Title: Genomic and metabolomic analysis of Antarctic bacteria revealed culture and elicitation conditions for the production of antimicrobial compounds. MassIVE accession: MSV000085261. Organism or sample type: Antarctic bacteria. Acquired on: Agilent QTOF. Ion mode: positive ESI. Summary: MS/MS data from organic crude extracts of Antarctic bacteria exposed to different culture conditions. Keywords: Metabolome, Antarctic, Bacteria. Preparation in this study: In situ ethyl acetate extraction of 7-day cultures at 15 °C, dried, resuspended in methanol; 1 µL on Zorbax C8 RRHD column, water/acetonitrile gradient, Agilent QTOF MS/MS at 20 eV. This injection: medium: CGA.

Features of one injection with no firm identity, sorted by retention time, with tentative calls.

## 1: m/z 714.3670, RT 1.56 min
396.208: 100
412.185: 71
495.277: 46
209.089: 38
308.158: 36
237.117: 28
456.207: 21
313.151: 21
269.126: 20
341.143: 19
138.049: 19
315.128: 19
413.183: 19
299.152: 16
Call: No formula scored well. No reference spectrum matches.

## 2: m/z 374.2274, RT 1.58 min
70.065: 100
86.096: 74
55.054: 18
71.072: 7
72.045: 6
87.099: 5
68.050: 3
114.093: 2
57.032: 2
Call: Fragments with one fitting formula: 86.096 C5H12N+, 72.045 C3H6NO+, 70.065 C4H8N+, 55.054 C4H7+. Possible markers: 86.096 (leucine or isoleucine immonium), 70.065 (proline immonium). Ranked ion formulas (unconfirmed): C17H32N3O6+ (score 0.23, explains 76%); C22H32NO4+ (score 0.16, explains 76%). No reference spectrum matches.

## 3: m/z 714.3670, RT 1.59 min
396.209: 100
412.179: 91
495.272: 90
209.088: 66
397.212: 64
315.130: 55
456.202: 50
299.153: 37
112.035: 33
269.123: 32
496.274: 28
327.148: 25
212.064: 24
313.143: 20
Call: No formula scored well. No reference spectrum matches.

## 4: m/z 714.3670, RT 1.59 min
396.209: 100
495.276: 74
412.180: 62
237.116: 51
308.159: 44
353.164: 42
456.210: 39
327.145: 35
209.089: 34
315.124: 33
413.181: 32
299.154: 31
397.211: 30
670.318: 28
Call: Ranked ion formulas (unconfirmed): C35H56NO14+ (score 0.15, explains 96%). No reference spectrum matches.

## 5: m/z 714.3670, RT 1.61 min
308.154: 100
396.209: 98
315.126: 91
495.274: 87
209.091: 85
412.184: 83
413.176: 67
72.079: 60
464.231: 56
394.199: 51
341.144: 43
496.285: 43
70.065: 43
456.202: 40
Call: Fragments with one fitting formula: 72.079 C4H10N+, 70.065 C4H8N+. Possible markers: 70.065 (proline immonium). Ranked ion formulas (unconfirmed): C35H56NO14+ (score 0.16, explains 100%). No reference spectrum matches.

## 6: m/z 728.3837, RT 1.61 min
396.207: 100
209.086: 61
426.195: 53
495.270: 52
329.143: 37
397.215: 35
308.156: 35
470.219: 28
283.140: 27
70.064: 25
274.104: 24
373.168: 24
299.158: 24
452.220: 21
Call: Fragments with one fitting formula: 70.064 C4H8N+. Possible markers: 70.064 (proline immonium). No formula scored well. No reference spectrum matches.

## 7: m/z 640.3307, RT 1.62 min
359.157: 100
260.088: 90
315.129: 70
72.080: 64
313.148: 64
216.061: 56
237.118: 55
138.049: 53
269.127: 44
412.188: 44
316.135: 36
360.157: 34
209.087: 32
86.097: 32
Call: Fragments with one fitting formula: 86.097 C5H12N+, 72.080 C4H10N+. Possible markers: 86.097 (leucine or isoleucine immonium). No formula scored well. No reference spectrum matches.

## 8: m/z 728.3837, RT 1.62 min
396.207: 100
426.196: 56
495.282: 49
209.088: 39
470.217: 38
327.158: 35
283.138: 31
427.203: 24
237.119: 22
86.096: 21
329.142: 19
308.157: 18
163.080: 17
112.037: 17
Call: Fragments with one fitting formula: 86.096 C5H12N+. Possible markers: 86.096 (leucine or isoleucine immonium). No formula scored well. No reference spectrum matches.

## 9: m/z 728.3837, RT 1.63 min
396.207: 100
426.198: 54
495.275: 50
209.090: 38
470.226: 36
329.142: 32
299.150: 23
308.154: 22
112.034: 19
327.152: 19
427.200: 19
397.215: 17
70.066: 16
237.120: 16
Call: Fragments with one fitting formula: 70.066 C4H8N+. Possible markers: 70.066 (proline immonium). Ranked ion formulas (unconfirmed): C36H58NO14+ (score 0.20, explains 96%). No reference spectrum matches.

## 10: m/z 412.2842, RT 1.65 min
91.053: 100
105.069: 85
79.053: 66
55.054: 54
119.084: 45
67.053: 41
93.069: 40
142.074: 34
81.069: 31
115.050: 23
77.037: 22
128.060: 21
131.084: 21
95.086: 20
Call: Tentative composition C26H38NO3+. This ion alone may not settle the call. Estimated probability 0.61.
Peak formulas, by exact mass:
55.054 = C4H7+
67.053 = C5H7+
77.037 = C6H5+
79.053 = C6H7+
81.069 = C6H9+
91.053 = C7H7+
93.069 = C7H9+
95.086 = C7H11+
105.069 = C8H9+
119.084 = C9H11+
131.084 = C10H11+

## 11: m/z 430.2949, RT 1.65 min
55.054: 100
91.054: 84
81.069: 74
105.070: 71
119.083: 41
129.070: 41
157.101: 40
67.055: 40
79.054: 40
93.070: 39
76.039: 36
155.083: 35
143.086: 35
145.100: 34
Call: Tentative composition C26H40NO4+. Estimated probability 0.79.
Peak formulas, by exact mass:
55.054 = C4H7+
67.055 = C5H7+
76.039 = C2H6NO2+
79.054 = C6H7+
81.069 = C6H9+
91.054 = C7H7+
93.070 = C7H9+
105.070 = C8H9+
129.070 = C10H9+
143.086 = C11H11+
145.100 = C11H13+
157.101 = C12H13+

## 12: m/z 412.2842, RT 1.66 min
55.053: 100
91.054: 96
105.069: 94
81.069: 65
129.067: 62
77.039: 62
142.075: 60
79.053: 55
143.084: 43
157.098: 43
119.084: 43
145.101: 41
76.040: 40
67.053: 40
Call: Tentative composition C26H38NO3+. This ion alone may not settle the call. Estimated probability 0.59.
Peak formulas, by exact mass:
55.053 = C4H7+
67.053 = C5H7+
76.040 = C2H6NO2+
77.039 = C6H5+
79.053 = C6H7+
81.069 = C6H9+
91.054 = C7H7+
105.069 = C8H9+
119.084 = C9H11+
143.084 = C11H11+
145.101 = C11H13+

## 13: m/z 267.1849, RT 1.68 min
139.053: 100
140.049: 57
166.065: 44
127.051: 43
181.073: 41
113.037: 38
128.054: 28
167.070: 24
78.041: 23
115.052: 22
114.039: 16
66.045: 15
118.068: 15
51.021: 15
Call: Reads as calcium adduct ion (CaC14H29NO+). Estimated probability 0.55.

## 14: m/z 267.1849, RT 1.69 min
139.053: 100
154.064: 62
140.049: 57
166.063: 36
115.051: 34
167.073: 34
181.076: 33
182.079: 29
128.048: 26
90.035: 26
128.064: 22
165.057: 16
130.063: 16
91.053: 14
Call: Composition C18H23N2+; not identified further. This scan alone may not settle the call. Estimated probability 0.94.
Peak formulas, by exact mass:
90.035 = C6H4N+
91.053 = C7H7+
128.048 = C9H6N+
130.063 = C9H8N+
139.053 = C11H7+
140.049 = C10H6N+
154.064 = C11H8N+
166.063 = C12H8N+
181.076 = C12H9N2+ (C6H14 lost)

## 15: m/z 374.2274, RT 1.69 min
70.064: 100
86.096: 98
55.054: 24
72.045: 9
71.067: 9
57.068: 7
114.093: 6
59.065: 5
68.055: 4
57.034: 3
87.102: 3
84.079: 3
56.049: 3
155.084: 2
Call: Fragments with one fitting formula: 114.093 C6H12NO+, 86.096 C5H12N+, 72.045 C3H6NO+, 70.064 C4H8N+, 57.068 C4H9+, 55.054 C4H7+. Possible markers: 86.096 (leucine or isoleucine immonium), 70.064 (proline immonium). Ranked ion formulas (unconfirmed): C17H32N3O6+ (score 0.25, explains 76%); C22H32NO4+ (score 0.13, explains 74%); C18H36N3OS2+ (score 0.08, explains 76%). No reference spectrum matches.

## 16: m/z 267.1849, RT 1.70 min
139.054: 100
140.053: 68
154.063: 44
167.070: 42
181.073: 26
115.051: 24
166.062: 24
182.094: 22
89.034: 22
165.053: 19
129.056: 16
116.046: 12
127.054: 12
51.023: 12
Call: Reads as calcium adduct ion (CaC14H29NO+). Estimated probability 0.55.

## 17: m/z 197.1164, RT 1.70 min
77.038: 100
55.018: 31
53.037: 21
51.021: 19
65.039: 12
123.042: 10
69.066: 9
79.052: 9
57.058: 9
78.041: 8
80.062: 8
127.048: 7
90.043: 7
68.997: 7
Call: Ion C11H17O3+, likely [M+H]+ of C11H16O3; structure open. Estimated probability 0.77.
Peak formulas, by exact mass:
53.037 = C4H5+
55.018 = C3H3O+
65.039 = C5H5+
68.997 = C3HO2+
77.038 = C6H5+
79.052 = C6H7+

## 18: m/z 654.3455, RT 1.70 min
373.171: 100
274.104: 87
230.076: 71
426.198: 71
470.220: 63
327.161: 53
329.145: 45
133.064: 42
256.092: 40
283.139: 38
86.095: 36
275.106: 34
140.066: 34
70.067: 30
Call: Fragments with one fitting formula: 86.095 C5H12N+. Possible markers: 86.095 (leucine or isoleucine immonium). No formula scored well. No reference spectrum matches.

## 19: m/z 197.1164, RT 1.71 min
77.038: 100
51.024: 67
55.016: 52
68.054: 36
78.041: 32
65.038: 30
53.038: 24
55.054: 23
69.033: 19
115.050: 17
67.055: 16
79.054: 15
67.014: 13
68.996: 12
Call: Ion C11H17O3+, likely [M+H]+ of C11H16O3; structure open. Estimated probability 0.79.
Peak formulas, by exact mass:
51.024 = C4H3+
53.038 = C4H5+
55.054 = C4H7+
65.038 = C5H5+
67.055 = C5H7+
68.996 = C3HO2+
69.033 = C4H5O+
77.038 = C6H5+
79.054 = C6H7+

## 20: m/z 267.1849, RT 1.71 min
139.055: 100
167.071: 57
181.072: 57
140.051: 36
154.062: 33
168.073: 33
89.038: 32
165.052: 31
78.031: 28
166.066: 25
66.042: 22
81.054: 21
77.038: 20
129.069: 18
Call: Composition C18H23N2+; not identified further. This scan alone may not settle the call. Much of the strong signal is not assigned to this ion.

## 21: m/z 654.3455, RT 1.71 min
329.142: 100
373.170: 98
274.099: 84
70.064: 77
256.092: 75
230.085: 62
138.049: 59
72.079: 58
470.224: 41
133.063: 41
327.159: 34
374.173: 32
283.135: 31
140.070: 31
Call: Fragments with one fitting formula: 72.079 C4H10N+, 70.064 C4H8N+. Possible markers: 70.064 (proline immonium). No formula scored well. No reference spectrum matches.

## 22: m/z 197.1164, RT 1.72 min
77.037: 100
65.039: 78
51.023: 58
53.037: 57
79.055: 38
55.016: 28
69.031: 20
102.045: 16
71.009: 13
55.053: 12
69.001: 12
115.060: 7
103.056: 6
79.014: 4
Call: Ion C11H17O3+, likely [M+H]+ of C11H16O3; structure open. Estimated probability 0.78.
Peak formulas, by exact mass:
51.023 = C4H3+
55.053 = C4H7+
65.039 = C5H5+
77.037 = C6H5+
79.055 = C6H7+

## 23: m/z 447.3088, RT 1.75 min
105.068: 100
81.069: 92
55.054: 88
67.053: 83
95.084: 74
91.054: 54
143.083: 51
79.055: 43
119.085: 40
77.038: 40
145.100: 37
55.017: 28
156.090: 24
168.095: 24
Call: Ion C27H43O5+, likely [M+H]+ of C27H42O5; structure open. Class: Steroids and steroid derivatives. Estimated probability 0.85.
Peak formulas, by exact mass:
55.017 = C3H3O+
55.054 = C4H7+
67.053 = C5H7+
77.038 = C6H5+
79.055 = C6H7+
81.069 = C6H9+
91.054 = C7H7+
95.084 = C7H11+
119.085 = C9H11+
143.083 = C11H11+
145.100 = C11H13+

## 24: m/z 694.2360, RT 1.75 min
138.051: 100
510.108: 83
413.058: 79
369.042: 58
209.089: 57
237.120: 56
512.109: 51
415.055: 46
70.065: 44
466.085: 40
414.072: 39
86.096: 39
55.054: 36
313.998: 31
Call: Fragments with one fitting formula: 86.096 C5H12N+, 70.065 C4H8N+, 55.054 C4H7+. Possible markers: 86.096 (leucine or isoleucine immonium), 70.065 (proline immonium). No formula scored well. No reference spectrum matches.

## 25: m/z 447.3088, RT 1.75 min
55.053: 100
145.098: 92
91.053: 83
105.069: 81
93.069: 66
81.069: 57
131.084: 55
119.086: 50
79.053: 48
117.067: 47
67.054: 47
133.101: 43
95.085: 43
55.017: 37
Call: Ion C27H43O5+, likely [M+H]+ of C27H42O5; structure open. Class: Steroids and steroid derivatives. Estimated probability 0.86.
Peak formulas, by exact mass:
55.017 = C3H3O+
55.053 = C4H7+
67.054 = C5H7+
79.053 = C6H7+
81.069 = C6H9+
91.053 = C7H7+
93.069 = C7H9+
95.085 = C7H11+
105.069 = C8H9+
119.086 = C9H11+
131.084 = C10H11+
133.101 = C10H13+

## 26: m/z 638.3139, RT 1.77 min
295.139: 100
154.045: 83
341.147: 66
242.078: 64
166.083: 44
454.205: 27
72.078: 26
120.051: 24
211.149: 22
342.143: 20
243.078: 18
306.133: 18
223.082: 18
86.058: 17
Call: Fragments with one fitting formula: 86.058 C4H8NO+. No formula scored well. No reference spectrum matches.

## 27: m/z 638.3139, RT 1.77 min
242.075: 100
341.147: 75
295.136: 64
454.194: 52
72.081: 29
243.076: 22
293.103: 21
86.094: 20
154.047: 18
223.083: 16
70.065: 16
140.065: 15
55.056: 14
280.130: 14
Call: Fragments with one fitting formula: 72.081 C4H10N+, 70.065 C4H8N+. Possible markers: 70.065 (proline immonium). No formula scored well. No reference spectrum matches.

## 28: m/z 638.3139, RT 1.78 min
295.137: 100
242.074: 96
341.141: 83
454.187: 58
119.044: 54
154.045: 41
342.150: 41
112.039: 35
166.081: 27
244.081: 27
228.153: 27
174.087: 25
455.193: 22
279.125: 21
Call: Fragments with one fitting formula: 112.039 C5H6NO2+. No formula scored well. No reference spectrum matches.

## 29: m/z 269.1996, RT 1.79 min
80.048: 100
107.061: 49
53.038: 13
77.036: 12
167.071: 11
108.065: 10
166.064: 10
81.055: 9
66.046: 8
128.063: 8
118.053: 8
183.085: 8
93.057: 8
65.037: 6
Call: Likely 6PPD, CC(C)CC(C)Nc1ccc(Nc2ccccc2)cc1 (C18H24N2, [M+H]+). Class: Organonitrogen compounds. Estimated probability 0.87.
Peak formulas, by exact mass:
53.038 = C4H5+
80.048 = C5H6N+
107.061 = C6H7N2+
Candidates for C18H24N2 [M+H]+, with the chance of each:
0.87 6PPD, CC(C)CC(C)Nc1ccc(Nc2ccccc2)cc1
0.04 4-N-hexan-2-yl-1-N-phenylbenzene-1,4-diamine, CCCCC(C)Nc1ccc(Nc2ccccc2)cc1
0.09 none of these
